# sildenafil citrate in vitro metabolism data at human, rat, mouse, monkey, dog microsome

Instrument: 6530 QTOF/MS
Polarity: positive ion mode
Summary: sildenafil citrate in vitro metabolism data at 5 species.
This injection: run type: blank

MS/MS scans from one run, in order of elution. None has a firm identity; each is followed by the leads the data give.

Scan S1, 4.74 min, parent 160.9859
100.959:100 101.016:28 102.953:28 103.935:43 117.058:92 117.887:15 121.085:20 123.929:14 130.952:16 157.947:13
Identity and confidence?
Reads as inorganic or metal-containing ion.

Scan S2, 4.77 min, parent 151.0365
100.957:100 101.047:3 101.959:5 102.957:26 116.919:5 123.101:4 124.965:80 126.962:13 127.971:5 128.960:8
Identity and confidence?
Reads as inorganic or metal-containing ion.

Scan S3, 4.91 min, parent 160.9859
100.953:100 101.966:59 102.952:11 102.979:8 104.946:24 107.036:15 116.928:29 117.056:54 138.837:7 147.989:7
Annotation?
Reads as inorganic or metal-containing ion.

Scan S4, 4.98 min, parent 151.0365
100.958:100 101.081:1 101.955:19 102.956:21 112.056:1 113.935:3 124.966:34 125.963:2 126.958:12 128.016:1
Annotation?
Reads as inorganic or metal-containing ion.

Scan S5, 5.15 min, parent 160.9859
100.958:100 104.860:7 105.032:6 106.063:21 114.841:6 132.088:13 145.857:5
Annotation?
Reads as inorganic or metal-containing ion.

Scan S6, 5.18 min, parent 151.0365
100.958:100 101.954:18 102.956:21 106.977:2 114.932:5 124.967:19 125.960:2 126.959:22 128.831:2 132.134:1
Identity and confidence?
Reads as inorganic or metal-containing ion.

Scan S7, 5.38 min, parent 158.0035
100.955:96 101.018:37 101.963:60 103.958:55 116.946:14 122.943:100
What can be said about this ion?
Reads as inorganic or metal-containing ion.

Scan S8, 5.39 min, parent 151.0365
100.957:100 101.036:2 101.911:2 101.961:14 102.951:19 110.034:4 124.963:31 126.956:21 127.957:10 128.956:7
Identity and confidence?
Reads as inorganic or metal-containing ion.

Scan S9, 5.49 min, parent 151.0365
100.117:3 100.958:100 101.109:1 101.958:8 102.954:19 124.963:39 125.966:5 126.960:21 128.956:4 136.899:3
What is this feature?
Reads as inorganic or metal-containing ion.

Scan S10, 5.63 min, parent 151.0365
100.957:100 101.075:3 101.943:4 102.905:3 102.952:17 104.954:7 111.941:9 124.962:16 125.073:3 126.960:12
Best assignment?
Reads as inorganic or metal-containing ion.

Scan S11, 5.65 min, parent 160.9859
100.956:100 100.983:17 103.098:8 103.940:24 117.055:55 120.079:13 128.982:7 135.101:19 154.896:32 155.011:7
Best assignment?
Formula: undetermined. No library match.

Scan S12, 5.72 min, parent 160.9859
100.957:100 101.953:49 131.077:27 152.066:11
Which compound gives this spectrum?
Reads as inorganic or metal-containing ion.

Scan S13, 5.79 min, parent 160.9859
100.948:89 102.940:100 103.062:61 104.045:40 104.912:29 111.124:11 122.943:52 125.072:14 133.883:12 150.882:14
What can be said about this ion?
Reads as inorganic or metal-containing ion.

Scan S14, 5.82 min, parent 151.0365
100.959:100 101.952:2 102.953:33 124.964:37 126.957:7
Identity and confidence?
Reads as inorganic or metal-containing ion.

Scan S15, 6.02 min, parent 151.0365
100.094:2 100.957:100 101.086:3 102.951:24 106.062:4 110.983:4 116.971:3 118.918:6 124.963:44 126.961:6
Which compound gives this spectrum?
Reads as inorganic or metal-containing ion.

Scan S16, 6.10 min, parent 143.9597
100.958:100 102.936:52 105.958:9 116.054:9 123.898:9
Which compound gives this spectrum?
Reads as inorganic or metal-containing ion.

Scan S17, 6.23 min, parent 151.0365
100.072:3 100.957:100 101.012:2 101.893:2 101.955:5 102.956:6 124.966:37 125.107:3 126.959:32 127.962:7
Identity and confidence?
Reads as inorganic or metal-containing ion.

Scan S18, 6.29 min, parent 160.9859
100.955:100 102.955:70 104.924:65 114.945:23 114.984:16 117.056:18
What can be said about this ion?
Reads as inorganic or metal-containing ion.

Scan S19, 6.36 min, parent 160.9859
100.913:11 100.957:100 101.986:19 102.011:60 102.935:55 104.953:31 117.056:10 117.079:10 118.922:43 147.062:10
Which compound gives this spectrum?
Reads as inorganic or metal-containing ion.

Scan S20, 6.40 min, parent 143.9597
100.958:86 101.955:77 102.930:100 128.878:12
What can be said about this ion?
Reads as inorganic or metal-containing ion.

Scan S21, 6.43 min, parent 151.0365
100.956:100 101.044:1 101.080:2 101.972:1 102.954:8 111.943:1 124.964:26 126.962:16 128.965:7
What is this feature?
Reads as inorganic or metal-containing ion.

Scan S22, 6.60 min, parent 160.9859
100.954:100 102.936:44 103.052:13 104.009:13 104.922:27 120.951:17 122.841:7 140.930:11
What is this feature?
Reads as inorganic or metal-containing ion.

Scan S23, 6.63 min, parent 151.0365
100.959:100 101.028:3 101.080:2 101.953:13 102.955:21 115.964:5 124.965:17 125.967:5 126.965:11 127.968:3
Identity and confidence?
Reads as inorganic or metal-containing ion.

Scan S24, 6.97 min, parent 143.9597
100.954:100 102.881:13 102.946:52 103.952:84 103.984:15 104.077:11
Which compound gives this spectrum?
Reads as inorganic or metal-containing ion.

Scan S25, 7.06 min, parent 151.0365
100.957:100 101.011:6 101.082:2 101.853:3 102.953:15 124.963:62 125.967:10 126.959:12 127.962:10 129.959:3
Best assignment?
Reads as inorganic or metal-containing ion.

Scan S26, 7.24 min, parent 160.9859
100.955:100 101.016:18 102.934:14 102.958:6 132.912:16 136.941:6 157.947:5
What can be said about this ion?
Reads as inorganic or metal-containing ion.

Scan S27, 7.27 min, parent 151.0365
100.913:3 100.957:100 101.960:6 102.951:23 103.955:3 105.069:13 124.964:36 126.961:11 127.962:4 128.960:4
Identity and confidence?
Reads as inorganic or metal-containing ion.

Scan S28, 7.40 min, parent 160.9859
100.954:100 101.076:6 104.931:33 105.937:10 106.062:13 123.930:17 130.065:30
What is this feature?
Reads as inorganic or metal-containing ion.

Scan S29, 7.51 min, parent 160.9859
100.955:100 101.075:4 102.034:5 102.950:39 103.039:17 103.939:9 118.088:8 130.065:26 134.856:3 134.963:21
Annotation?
Reads as inorganic or metal-containing ion.

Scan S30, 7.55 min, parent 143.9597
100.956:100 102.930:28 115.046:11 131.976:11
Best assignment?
Reads as inorganic or metal-containing ion.

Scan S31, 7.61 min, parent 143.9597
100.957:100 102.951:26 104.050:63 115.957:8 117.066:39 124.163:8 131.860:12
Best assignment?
Formula: undetermined. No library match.

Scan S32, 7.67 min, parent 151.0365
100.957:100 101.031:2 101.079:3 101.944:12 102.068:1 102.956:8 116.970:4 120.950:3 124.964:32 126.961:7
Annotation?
Reads as inorganic or metal-containing ion.

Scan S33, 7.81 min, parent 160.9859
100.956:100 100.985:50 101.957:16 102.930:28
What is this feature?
Reads as inorganic or metal-containing ion.

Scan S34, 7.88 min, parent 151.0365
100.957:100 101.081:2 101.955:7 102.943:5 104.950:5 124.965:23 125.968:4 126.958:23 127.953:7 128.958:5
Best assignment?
Reads as inorganic or metal-containing ion.
